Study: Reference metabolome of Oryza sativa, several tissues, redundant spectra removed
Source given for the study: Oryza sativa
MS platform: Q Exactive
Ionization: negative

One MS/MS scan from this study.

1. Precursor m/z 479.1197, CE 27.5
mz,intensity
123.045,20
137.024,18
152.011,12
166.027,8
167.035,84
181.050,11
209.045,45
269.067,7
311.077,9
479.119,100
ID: [M-H]- of C22H24O12; a weak lead is COc1cc(C(=O)OCC2OC(Oc3ccc(C(=O)O)cc3OC)C(O)C(O)C2O)ccc1O or something close to it. Likely class: Tannins. Confidence 0.51.
Peak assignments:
  123.045 = C7H7O2-
  137.024 = C7H5O3-
  152.011 = C7H4O4-•
  167.035 = C8H7O4-
  181.050 = C9H9O4-
  209.045 = C10H9O5-
  269.067 = C12H13O7-
  311.077 = C14H15O8-
  479.119 = C22H23O12- precursor
